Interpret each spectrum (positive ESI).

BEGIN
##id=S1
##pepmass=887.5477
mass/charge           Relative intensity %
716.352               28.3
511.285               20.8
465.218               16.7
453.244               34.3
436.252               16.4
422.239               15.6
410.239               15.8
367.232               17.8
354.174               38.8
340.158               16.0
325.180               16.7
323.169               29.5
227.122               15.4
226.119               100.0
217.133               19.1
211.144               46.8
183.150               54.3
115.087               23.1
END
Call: Low-mass fragments fit 115.087 C5H11N2O+. Formula: undetermined. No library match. Retention 5.0 min.

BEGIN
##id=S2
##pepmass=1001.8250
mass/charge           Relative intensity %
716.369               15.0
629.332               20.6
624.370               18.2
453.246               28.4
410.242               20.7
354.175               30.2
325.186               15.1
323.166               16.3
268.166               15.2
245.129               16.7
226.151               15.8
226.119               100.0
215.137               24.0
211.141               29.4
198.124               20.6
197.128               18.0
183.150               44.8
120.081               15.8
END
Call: Low-mass fragments fit 120.081 C8H10N+. Commonly read as 120.081 (phenylalanine immonium), though other structures fit. Formula: undetermined. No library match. Retention 5.1 min.

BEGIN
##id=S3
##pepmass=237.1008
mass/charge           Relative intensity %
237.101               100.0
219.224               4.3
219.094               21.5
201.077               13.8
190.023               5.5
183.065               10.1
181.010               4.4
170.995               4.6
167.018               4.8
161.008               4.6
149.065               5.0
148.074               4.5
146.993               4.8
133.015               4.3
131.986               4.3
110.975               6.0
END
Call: Tentative composition C15H13N2O+. This scan alone may not settle the call. Retention 5.2 min.

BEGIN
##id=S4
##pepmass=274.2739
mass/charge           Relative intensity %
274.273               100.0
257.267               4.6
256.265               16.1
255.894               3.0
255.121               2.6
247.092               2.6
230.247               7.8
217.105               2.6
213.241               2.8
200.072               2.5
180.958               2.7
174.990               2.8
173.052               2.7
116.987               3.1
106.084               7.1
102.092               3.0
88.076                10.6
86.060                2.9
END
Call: Tentative composition C16H36NO2+. Retention 5.3 min.

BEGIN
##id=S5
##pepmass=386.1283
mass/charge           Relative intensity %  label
386.127               46.2                  C18H20N5O3S+ precursor
305.129               6.6
284.908               9.0
253.901               7.0
247.082               7.6                   C11H11N4O3+
231.124               28.9                  C12H15N4O+
230.114               25.5
229.107               100.0                 C12H13N4O+
219.977               7.3
217.116               8.6
215.092               22.5                  C11H11N4O+
213.075               6.8
211.000               6.6
156.009               7.5
153.000               6.7                   C7H5O2S+
147.075               6.4
108.040               7.0
106.068               6.5                   C4H12NS+
END
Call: Ion C18H20N5O3S+, likely [M+H]+ of C18H19N5O3S; structure open. (p = 0.81). Retention 5.4 min.
Ranked candidates for C18H19N5O3S [M+H]+: Denibulin, COC(=O)Nc1nc2ccc(Sc3ccc(NC(=O)C(C)N)cc3)cc2[nH]1 0.07 | Nc1ccc(S(=O)(=O)Nc2nc3ccccc3nc2N2CCOCC2)cc1 0.04 | COc1ccc(C)c(Nc2nccnc2NS(=O)(=O)c2cccc(N)c2)c1 0.03 | none of these 0.86

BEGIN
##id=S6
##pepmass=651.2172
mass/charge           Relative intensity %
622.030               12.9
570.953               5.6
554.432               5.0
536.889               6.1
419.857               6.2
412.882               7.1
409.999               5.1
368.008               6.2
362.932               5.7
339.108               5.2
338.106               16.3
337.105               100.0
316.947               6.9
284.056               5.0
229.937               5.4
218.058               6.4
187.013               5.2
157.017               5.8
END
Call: Tentative composition C36H36NaO10+. This ion alone may not settle the call. (p = 0.52). Retention 5.5 min.

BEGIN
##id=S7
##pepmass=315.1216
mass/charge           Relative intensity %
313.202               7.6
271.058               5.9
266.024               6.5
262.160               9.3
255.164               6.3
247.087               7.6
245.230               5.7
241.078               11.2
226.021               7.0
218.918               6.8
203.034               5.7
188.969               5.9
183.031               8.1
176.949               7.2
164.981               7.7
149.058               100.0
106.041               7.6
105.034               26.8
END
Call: Tentative composition C18H19O5+. Some main peaks are unassigned, so the spectrum may be mixed. Retention 5.5 min.

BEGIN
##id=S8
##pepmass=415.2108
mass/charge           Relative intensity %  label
337.207               9.0
308.973               4.2
306.999               4.8
265.134               5.0
261.027               4.8
172.956               4.2
171.012               4.2
135.079               9.3
134.066               4.3
133.064               6.4                   C9H9O+
131.088               4.6
120.141               4.0
120.088               24.9
119.086               100.0                 C9H11+
115.056               3.9
107.085               12.8                  C8H11+
105.069               6.2
91.053                5.3
END
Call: Ion C24H31O6+, likely [M+H]+ of C24H30O6; structure open. This scan alone may not settle the call. (p = 0.71). Retention 5.8 min.
Ranked candidates: Dimethyldibenzylidene sorbitol, Cc1ccc(C2OC3COC(c4ccc(C)c(C)c4)OC3C(C(O)CO)O2)cc1C as [M+H]+ 0.20 | Gelomulide O, CC(=O)OC1CC(OC(C)=O)C2(C)C(CCC34OC3C3=C(C)C(=O)OC3CC42)C1(C)C as [M+H-H2O]+ 0.07 | none of these 0.73

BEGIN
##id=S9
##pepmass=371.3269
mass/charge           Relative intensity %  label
369.298               6.5
331.206               10.8
308.937               8.3
275.161               8.6
270.274               12.4
269.267               12.8
268.263               100.0                 C17H34NO+
265.940               7.7
251.926               7.7
249.973               7.2
228.968               6.7
217.001               6.6
205.990               6.7
181.041               11.4
173.024               7.8
160.992               10.5
111.121               7.7
109.103               6.6
END
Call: Tentative composition C21H43N2O3+. (p = 0.80). Retention 5.9 min.

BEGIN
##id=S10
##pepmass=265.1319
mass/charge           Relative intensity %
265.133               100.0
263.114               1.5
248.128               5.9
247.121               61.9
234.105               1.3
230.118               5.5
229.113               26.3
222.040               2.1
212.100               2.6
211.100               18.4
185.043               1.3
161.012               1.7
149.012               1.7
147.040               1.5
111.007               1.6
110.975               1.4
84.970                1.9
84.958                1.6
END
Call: Tentative composition C17H17N2O+. This scan alone may not settle the call. Retention 6.1 min.

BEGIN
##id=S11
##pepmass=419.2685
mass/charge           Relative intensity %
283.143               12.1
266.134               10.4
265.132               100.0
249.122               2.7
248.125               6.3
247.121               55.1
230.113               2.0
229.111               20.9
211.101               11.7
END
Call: Candidate ion formulas, none certain: C19H39N4O4S+ (score 0.11, explains 80%). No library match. Retention 6.1 min.

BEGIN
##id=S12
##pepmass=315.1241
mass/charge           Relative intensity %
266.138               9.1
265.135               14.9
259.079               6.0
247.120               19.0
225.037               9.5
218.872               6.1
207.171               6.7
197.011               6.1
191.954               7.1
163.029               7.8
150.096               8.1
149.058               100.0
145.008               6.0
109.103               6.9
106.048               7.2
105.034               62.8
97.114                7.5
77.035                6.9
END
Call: Tentative composition C18H19O5+. Some main peaks are unassigned, so the spectrum may be mixed. Retention 6.2 min.

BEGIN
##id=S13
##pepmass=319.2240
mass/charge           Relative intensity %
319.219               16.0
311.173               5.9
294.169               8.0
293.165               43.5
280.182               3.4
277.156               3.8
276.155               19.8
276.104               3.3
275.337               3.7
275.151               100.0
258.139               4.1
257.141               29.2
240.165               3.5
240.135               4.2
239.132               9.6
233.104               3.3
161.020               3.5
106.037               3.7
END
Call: Composition C18H32NaO3+; not identified further. This ion alone may not settle the call. Some main peaks are unassigned, so the spectrum may be mixed. Retention 7.0 min.

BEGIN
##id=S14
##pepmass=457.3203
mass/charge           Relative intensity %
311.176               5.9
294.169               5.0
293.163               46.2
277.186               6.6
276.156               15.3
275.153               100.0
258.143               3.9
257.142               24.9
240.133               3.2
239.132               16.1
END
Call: Candidate ion formulas, none certain: C23H45N4O3S+ (score 0.13, explains 71%). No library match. Retention 7.0 min.

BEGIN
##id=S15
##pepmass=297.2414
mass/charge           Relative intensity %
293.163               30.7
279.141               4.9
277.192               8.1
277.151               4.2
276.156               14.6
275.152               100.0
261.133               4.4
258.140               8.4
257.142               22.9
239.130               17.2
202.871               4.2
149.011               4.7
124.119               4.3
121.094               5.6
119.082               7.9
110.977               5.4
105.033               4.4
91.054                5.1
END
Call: Tentative composition C18H33O3+. This scan alone may not settle the call. Some main peaks are unassigned, so the spectrum may be mixed. Retention 7.0 min.

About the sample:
Species: Homo sapiens
MS platform: maXis
This injection: material: breast milk; clinical group: healthy; extract: methanol-water (4:1); method: positive ESI, C18 RP-UPLC, maXis Impact, 5 uL injection
Keywords: breast milk, GNPS, SEED CMI
Repository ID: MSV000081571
